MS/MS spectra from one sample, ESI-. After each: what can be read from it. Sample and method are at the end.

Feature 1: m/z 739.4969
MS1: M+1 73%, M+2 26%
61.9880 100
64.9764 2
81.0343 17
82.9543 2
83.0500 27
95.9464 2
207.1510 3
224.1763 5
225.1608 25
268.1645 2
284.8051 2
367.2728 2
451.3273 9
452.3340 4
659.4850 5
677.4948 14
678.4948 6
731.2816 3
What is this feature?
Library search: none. No formula scored well. Fragments with one fitting formula: 83.0500 C5H7O-, 81.0343 C5H5O-. Eluted at 29.9 min. Collision energy 77.

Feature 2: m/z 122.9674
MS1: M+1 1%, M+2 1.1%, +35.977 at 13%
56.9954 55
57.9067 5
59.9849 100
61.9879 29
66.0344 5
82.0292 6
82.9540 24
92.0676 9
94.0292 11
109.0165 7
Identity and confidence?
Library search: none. No formula scored well. Eluted at 30.0 min. Collision energy 77.

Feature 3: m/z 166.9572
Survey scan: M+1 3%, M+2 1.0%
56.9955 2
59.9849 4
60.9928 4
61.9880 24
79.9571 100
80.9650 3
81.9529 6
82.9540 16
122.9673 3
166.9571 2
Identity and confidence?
Reads as inorganic or metal-containing ion. Estimated probability 0.80. Eluted at 30.0 min. Collision energy 77.

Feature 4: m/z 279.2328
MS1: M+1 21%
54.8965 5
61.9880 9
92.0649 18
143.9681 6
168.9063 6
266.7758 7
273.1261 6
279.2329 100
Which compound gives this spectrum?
Tentative composition C18H31O2-. Eluted at 30.0 min. Collision energy 77.

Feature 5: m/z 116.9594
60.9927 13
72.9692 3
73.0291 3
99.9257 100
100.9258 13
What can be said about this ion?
Reads as inorganic or metal-containing ion. Estimated probability 0.80. The spectrum may be mixed. Eluted at 30.1 min. Collision energy 77.

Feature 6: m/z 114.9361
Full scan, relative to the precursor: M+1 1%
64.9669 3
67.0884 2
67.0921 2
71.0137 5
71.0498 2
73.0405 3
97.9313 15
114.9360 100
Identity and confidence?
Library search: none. No formula scored well. Eluted at 30.1 min. Collision energy 77.

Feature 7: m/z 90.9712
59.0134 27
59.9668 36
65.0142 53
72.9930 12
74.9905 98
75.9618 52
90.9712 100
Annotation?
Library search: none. No formula scored well. Eluted at 30.1 min. Collision energy 77.

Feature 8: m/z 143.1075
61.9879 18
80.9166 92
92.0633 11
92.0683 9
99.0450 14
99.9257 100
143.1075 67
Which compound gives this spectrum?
Composition C8H15O2-; not identified further. Some main peaks are unassigned, so the spectrum may be mixed. The spectrum may be mixed. Eluted at 30.1 min. Collision energy 77.

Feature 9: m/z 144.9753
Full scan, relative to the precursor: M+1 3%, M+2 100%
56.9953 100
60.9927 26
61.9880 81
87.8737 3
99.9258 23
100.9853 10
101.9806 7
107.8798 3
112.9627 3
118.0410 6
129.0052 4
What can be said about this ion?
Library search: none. No formula scored well. Mass differences fit CO2 to 100.9853. Eluted at 30.1 min. Collision energy 77.

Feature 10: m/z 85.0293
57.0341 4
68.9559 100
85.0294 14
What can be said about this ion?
Composition C4H5O2-; not identified further. May be an in-source fragment. The spectrum may be mixed. Eluted at 30.1 min. Collision energy 77.

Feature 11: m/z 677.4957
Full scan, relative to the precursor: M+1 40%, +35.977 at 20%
81.0344 54 "C5H5O-"
83.0501 100 "C5H7O-"
84.0536 15
101.9539 13
150.9784 16
224.1764 17 "C12H22N3O-"
225.1609 86 "C12H21N2O2-"
274.3187 16
309.2194 18 "C20H27N3-•"
325.2715 18 "C16H33N6O-"
451.3326 26
499.9442 16
543.0383 17
677.4955 16 "precursor"
Best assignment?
Tentative composition C36H65N6O6-. Estimated probability 0.81. Eluted at 30.2 min. Collision energy 77.

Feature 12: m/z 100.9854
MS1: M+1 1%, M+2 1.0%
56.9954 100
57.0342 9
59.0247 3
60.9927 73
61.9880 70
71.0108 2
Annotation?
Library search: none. No formula scored well. Mass differences fit CO2 to 56.9954. Eluted at 30.2 min. Collision energy 77.

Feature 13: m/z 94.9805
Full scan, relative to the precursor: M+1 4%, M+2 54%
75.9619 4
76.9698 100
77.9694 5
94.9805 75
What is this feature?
Reads as inorganic or metal-containing ion. A better scan would help confirm this. Estimated probability 0.78. Eluted at 30.2 min. Collision energy 77.

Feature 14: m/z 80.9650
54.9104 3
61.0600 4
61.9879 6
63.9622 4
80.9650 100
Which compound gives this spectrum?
Reads as inorganic or metal-containing ion. Estimated probability 0.65. Eluted at 30.3 min. Collision energy 77.

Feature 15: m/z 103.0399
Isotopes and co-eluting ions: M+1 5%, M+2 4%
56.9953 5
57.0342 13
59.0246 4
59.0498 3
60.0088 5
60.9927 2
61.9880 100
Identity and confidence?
Composition C4H7O3-; not identified further. Some main peaks are unassigned, so the spectrum may be mixed. Eluted at 30.3 min. Collision energy 77.

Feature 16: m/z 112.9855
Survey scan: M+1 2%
68.9954 100 "CF3- (CO2 lost)"
69.9988 3
85.0292 3
112.9854 3 "precursor"
Identity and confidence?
Tentatively Trifluoroacetic acid, O=C(O)C(F)(F)F or a related isomer (C2HF3O2, [M-H]-). Class: Carboxylic acids and derivatives. Estimated probability 0.52. Eluted at 30.3 min. Collision energy 77.
Ranked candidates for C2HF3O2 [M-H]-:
  Trifluoroacetic acid, O=C(O)C(F)(F)F, p=0.49
  not listed, p=0.51

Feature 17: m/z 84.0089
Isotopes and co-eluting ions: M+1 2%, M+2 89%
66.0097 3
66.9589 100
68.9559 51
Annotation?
Tentative composition C3H2NO2-. Eluted at 30.4 min. Collision energy 77.

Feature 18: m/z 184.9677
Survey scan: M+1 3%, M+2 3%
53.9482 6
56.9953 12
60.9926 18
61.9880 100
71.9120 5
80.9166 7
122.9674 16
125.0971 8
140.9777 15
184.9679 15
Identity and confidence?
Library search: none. No formula scored well. Mass differences fit CO2 to 140.9777. Eluted at 30.4 min. Collision energy 77.

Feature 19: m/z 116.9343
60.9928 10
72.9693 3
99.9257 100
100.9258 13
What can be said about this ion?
Reads as inorganic or metal-containing ion. Estimated probability 0.80. The spectrum may be mixed. Eluted at 30.5 min. Collision energy 77.

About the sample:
Species named by the depositors: Mus musculus
Acquired on: Thermo Q Exactive Orbitrap
Sample: material: Feces; chromatography: HILIC; Merck SeQuant ZIC-pHILIC (150 x 2.1mm,5um)
Study: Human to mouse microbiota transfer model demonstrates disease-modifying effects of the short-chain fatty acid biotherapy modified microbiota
